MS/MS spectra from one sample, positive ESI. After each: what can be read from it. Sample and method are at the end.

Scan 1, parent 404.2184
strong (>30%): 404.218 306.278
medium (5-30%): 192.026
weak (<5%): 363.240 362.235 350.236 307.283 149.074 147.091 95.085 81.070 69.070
Ion formula C24H31NNaO3+; adduct and structure open. This ion alone may not settle the call. Eluted at 7.2 min.

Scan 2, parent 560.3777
strong (>30%): 560.379 [C29H54NO9+ (precursor)] 133.086 [C6H13O3+] 89.059 [C4H9O2+] 73.028 [C3H5O2+] 57.070 [C4H9+]
medium (5-30%): 515.357 [C28H51O8+ loss of CH3NO] 403.231 [C20H35O8+] 277.215 [C18H29O2+] 233.189 [C16H25O+] 209.117 [C12H17O3+] 177.112 [C8H17O4+] 165.091 [C10H13O2+] 147.080 [C10H11O+] 121.064 [C8H9O+]
Likely formula C29H50O9 ([M+NH4]+, ion C29H54NO9+). Likely class: Benzene and substituted derivatives. (p = 0.83). Eluted at 7.2 min.
Structure candidates for C29H50O9 [M+NH4]+, most likely first: CC(C)(C)CC(C)(C)c1ccc(OCCOCCOCCOCCOCCOCCOCCOC=O)cc1 (in silico): 0.16; something else: 0.84

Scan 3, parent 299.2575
strong (>30%): 155.143 [C10H19O+] 109.101 [C8H13+] 97.101 [C7H13+] 95.085 [C7H11+] 83.085 [C6H11+] 81.070 [C6H9+] 71.085 [C5H11+] 69.070 [C5H9+] 62.060 57.070 [C4H9+]
medium (5-30%): 245.226 [C18H29+ loss of 3 H2O] 141.127 [C9H17O+] 123.116 [C9H15+] 67.054 [C5H7+]
Likely formula C18H34O3 ([M+H]+, ion C18H35O3+). Likely class: Fatty Acyls. (p = 0.83). Eluted at 7.4 min.
Structure candidates for C18H34O3 [M+H]+, most likely first: 9-Oxooctadecanoic acid, CCCCCCCCCC(=O)CCCCCCCC(=O)O: 0.46; 10-Oxooctadecanoic acid, CCCCCCCCC(=O)CCCCCCCCC(=O)O: 0.05; FA 18:1+1O, CCCCCCCCC1OC1CCCCCCCC(=O)O: 0.04; something else: 0.45

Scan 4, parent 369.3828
strong (>30%): 369.383 [C23H49N2O+ (precursor)] 324.325 [C21H42NO+ loss of C2H7N]
medium (5-30%): 351.267 325.328 309.278
weak (<5%): 123.116 [C9H15+] 116.107 [C6H14NO+] 95.085 [C7H11+] 81.070 [C6H9+]
Likely Stearamidopropyl dimethylamine, CCCCCCCCCCCCCCCCCC(=O)NCCCN(C)C or a close isomer (C23H48N2O, [M+H]+). Likely class: Fatty Acyls. (p = 0.74). Eluted at 7.5 min.
Structure candidates for C23H48N2O [M+H]+, most likely first: Stearamidopropyl dimethylamine, CCCCCCCCCCCCCCCCCC(=O)NCCCN(C)C: 0.74; N-[3-(dimethylamino)propyl]-16-methylheptadecanamide, CC(C)CCCCCCCCCCCCCCC(=O)NCCCN(C)C: 0.03; something else: 0.23

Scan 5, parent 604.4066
strong (>30%): 604.404 [C31H58NO10+ (precursor)] 89.059 [C4H9O2+] 73.028 [C3H5O2+] 57.070 [C4H9+]
medium (5-30%): 447.257 [C22H39O9+] 277.216 [C18H29O2+] 233.189 [C16H25O+] 205.107 [C9H17O5+] 177.112 [C8H17O4+] 165.091 [C10H13O2+] 147.080 [C10H11O+] 133.086 [C6H13O3+] 121.065 [C8H9O+] 87.044 [C4H7O2+]
Likely formula C31H54O10 ([M+NH4]+, ion C31H58NO10+). (p = 0.76). Eluted at 7.2 min.
Structure candidates for C31H54O10 [M+NH4]+, most likely first: CC(C)(C)CC(C)(C)c1ccc(OCCOCCOCCOCCOCCOCCOCCOCCOC=O)cc1 (in silico): 0.17; something else: 0.83

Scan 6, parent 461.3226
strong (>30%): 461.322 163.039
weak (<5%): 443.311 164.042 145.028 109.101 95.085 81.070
Low-mass fragments fit 95.085 C7H11+. Formula candidates: C26H46NaO5+, score 0.14. Eluted at 7.3 min.

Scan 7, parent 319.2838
strong (>30%): 151.096 [C6H15O4+] 89.059 71.085 [C5H11+] 60.045 57.070 [C4H9+]
medium (5-30%): 278.174 177.127 133.086 130.086 109.101 [C8H13+] 95.085 [C7H11+] 85.101 [C6H13+] 81.070 [C6H9+] 69.070 [C5H9+]
[M+H]+ of C18H38O4; a weak lead is Triethylene Glycol Monododecyl Ether, CCCCCCCCCCCCOCCOCCOCCO or something close to it. Likely class: Organooxygen compounds. (p = 0.67). Eluted at 7.4 min.
Structure candidates for C18H38O4 [M+H]+, most likely first: Triethylene Glycol Monododecyl Ether, CCCCCCCCCCCCOCCOCCOCCO: 0.67; something else: 0.33

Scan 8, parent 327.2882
strong (>30%): 299.257 [C18H35O3+ loss of C2H4] 245.226 [C18H29+ loss of C2H10O3] 155.143 [C10H19O+] 141.127 [C9H17O+] 111.117 [C8H15+] 109.101 [C8H13+] 97.101 [C7H13+] 95.085 [C7H11+] 83.085 [C6H11+] 81.070 [C6H9+] 71.085 [C5H11+] 69.070 [C5H9+] 62.060 57.070 [C4H9+]
Ion formula C20H39O3+; adduct and structure open. (p = 0.97). Eluted at 7.4 min.

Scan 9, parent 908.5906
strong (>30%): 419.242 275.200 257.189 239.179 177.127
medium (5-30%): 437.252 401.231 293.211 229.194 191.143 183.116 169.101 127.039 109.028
Low-mass fragments fit 169.101 C13H13+, 127.039 C6H7O3+, 109.028 C6H5O2+. Eluted at 7.4 min.

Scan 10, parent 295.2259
strong (>30%): 277.216 [C18H29O2+ loss of H2O] 179.143 [C12H19O+] 151.111 [C10H15O+] 99.080 [C6H11O+] 95.085 [C7H11+] 93.070 [C7H9+] 81.070 [C6H9+] 71.085 [C5H11+] 67.054 [C5H7+]
medium (5-30%): 135.117 [C10H15+] 121.101 109.101 [C8H13+] 107.085 [C8H11+] 69.070 [C5H9+]
A weak lead: FA 18:3;O, C18H30O3, [M+H]+. (p = 0.55). Eluted at 7.3 min.

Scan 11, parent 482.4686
strong (>30%): 482.466 [C29H60N3O2+ (precursor)] 156.138 [C9H18NO+]
medium (5-30%): 310.310 [C20H40NO+] 175.122 [C11H15N2+] 170.154 [C10H20NO+]
weak (<5%): 157.142
Ion formula probably C29H60N3O2+. (p = 0.52). Eluted at 7.3 min.

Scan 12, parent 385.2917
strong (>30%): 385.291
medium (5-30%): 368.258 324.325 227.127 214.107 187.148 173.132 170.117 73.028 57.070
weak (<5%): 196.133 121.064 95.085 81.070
Ion formula C20H42NaO5+; adduct and structure open. This ion alone may not settle the call. Eluted at 7.4 min.

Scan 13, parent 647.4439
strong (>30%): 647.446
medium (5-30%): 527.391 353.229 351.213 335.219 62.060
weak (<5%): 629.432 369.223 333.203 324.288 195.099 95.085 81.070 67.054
Low-mass fragments fit 95.085 C7H11+, 81.070 C6H9+, 67.054 C5H7+, 62.060 C2H8NO+. Eluted at 7.3 min.

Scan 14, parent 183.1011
strong (>30%): 183.101 [C10H15O3+ (precursor)]
medium (5-30%): 165.091 [C10H13O2+ loss of H2O] 139.075 [C8H11O2+ loss of C2H4O] 125.059 [C7H9O2+ loss of C3H6O] 123.044 [C7H7O2+ loss of C3H8O] 111.044 [C6H7O2+ loss of C4H8O] 84.044
weak (<5%): 167.070 [C9H11O3+ loss of CH4] 137.096 [C9H13O+ loss of CH2O2] 123.080 [C8H11O+ loss of C2H4O2] 119.085 [C9H11+ loss of CH2O2 + H2O] 95.085 [C7H11+ loss of C3H4O3] 83.049 [C5H7O+] 55.054 [C4H7+]
Likely formula C10H14O3 ([M+H]+, ion C10H15O3+). (p = 0.85). Eluted at 7.3 min.

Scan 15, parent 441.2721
strong (>30%): 400.247 [C24H34NO4+ loss of C2H3N] 201.163 [C15H21+] 196.096 [C10H14NO3+]
medium (5-30%): 382.236 [C24H32NO3+ loss of C2H5NO] 340.320 332.184 [C19H26NO4+] 202.167 188.055 178.086 [C10H12NO2+] 145.101 [C11H13+] 107.085 [C8H11+] 105.070 [C8H9+] 84.044 [C4H6NO+] 81.070 [C6H9+]
Ion formula probably C26H37N2O4+. This ion alone may not settle the call. (p = 0.78). Eluted at 7.3 min.

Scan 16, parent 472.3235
strong (>30%): 472.320 315.179 [C16H27O6+] 231.135 165.091 [C10H13O2+] 133.086 121.065 [C8H9O+] 89.059 73.028 [C3H5O2+] 57.070 [C4H9+]
medium (5-30%): 427.304 [C24H43O6+ loss of CH3NO] 288.205 277.215 [C18H29O2+] 205.122 [C13H17O2+] 117.054 [C5H9O3+]
Likely formula C25H42O7 ([M+NH4]+, ion C25H46NO7+). (p = 0.87). Eluted at 7.3 min.

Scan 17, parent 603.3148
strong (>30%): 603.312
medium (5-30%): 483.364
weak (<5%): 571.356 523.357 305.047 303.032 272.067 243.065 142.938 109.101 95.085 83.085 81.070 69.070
Low-mass fragments fit 109.101 C8H13+, 95.085 C7H11+, 83.085 C6H11+, 81.070 C6H9+, 69.070 C5H9+. Eluted at 7.3 min.

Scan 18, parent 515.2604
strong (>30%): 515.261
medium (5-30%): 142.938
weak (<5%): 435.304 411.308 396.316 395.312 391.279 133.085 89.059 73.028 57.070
Losses from the precursor: SO3 to 435.304. Low-mass fragments fit 133.085 C6H13O3+, 89.059 C4H9O2+, 73.028 C3H5O2+, 57.070 C4H9+. Eluted at 7.3 min.

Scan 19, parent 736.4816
strong (>30%): 73.028 [C3H5O2+]
medium (5-30%): 736.483 [C37H70NO13+ (precursor)] 277.216 [C18H29O2+] 233.189 [C16H25O+] 205.107 [C9H17O5+] 184.073 [C9H12O4+•] 165.091 [C10H13O2+] 147.080 [C10H11O+] 133.086 [C6H13O3+] 121.065 [C8H9O+] 89.059 [C4H9O2+] 87.044 [C4H7O2+] 57.070 [C4H9+]
weak (<5%): 117.054 [C5H9O3+]
Likely formula C37H66O13 ([M+NH4]+, ion C37H70NO13+). Likely class: Benzene and substituted derivatives. (p = 0.80). Eluted at 7.1 min.
Structure candidates for C37H66O13 [M+NH4]+, most likely first: CC(C)(C)CC(C)(C)c1ccc(OCCOCCOCCOCCOCCOCCOCCOCCOCCOCCOCCOC=O)cc1 (in silico): 0.13; CCCCCCCCc1ccc(OCCOCCOCCOCCOCCOCCOCCOCCOCCOCCOCC(=O)OC)cc1: 0.03; something else: 0.84

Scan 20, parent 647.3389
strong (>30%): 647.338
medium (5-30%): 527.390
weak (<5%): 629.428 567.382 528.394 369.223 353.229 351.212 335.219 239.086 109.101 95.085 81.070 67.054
Low-mass fragments fit 109.101 C8H13+, 95.085 C7H11+, 81.070 C6H9+, 67.054 C5H7+. Eluted at 7.4 min.

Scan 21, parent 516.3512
strong (>30%): 516.351 [C27H50NO8+ (precursor)] 359.205 [C18H31O7+] 277.215 [C18H29O2+] 165.091 [C10H13O2+] 133.086 121.064 [C8H9O+] 89.059 73.028 [C3H5O2+] 57.070 [C4H9+]
medium (5-30%): 471.330 [C26H47O7+ loss of CH3NO] 233.189 [C16H25O+] 209.117 [C12H17O3+] 177.112 147.080 [C10H11O+]
Likely formula C27H46O8 ([M+NH4]+, ion C27H50NO8+). (p = 0.84). Eluted at 7.2 min.
Structure candidates for C27H46O8 [M+NH4]+, most likely first: CC(C)(C)CC(C)(C)c1ccc(OCCOCCOCCOCCOCCOCCOC=O)cc1 (in silico): 0.16; something else: 0.84

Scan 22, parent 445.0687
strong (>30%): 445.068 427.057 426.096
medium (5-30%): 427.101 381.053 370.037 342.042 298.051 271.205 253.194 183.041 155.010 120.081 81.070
Likely formula C20H16N2O8S ([M+H]+, ion C20H17N2O8S+). Eluted at 7.0 min.

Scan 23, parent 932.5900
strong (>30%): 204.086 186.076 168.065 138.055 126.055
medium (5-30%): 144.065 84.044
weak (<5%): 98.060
Low-mass fragments fit 168.065 C8H10NO3+, 144.065 C6H10NO3+, 138.055 C7H8NO2+, 126.055 C6H8NO2+, 84.044 C4H6NO+. Often a marker: 84.044 (glutamate or glutamine fragment); isomers are possible. Eluted at 7.3 min.

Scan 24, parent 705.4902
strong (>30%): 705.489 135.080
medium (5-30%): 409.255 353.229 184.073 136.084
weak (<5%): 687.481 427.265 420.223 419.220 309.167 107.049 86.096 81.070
Losses from the precursor: H2O to 687.481. Low-mass fragments fit 135.080 C9H11O+, 107.049 C7H7O+, 86.096 C5H12N+, 81.070 C6H9+. Eluted at 7.4 min.

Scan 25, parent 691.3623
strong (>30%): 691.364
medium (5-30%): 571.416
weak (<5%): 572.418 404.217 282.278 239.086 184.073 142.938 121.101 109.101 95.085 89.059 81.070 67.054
Low-mass fragments fit 109.101 C8H13+, 95.085 C7H11+, 81.070 C6H9+, 67.054 C5H7+. Eluted at 7.5 min.

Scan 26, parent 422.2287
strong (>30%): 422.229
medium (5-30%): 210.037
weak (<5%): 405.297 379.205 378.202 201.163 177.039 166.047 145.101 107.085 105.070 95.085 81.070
Ion formula probably C24H33NNaO4+. Eluted at 7.3 min.

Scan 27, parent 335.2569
strong (>30%): 335.257 [C21H35O3+ (precursor)] 95.085 [C7H11+] 81.070 [C6H9+] 67.054 [C5H7+]
medium (5-30%): 257.080 135.117 [C10H15+] 121.101 109.101 [C8H13+] 107.085 [C8H11+] 93.070 [C7H9+] 92.057 91.054 [C7H7+] 79.054 [C6H7+] 69.070 [C5H9+]
A weak lead: MG 18:3, C21H36O4, [M+H-H2O]+. (p = 0.67). Eluted at 7.1 min.

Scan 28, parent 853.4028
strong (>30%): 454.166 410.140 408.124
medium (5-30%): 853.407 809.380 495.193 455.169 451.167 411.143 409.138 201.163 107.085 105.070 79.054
Low-mass fragments fit 107.085 C8H11+, 105.070 C8H9+, 79.054 C6H7+. Eluted at 7.3 min.

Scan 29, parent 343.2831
strong (>30%): 279.231 [C18H31O2+ loss of C2H8O2] 147.116 [C11H15+] 113.096 [C7H13O+] 109.101 [C8H13+] 99.080 [C6H11O+] 95.085 [C7H11+] 85.101 [C6H13+] 81.070 [C6H9+] 71.085 [C5H11+] 67.054 [C5H7+]
medium (5-30%): 133.101 [C10H13+] 83.085 [C6H11+] 69.070 [C5H9+] 57.070 [C4H9+]
A weak lead: FA 18:1;O2 ethyl ester, C20H38O4, [M+H]+. (p = 0.86). Eluted at 7.0 min.

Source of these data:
Organism or sample type: Alternaria
Instrument: Q Exactive
Method: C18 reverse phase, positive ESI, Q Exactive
Extract: ethyl acetate
Material: fungal culture extract
Time: 3 weeks
Title: Chemical and Genetic Fungal Diversity
Keywords: LCMS, ALTERNARIA
Repository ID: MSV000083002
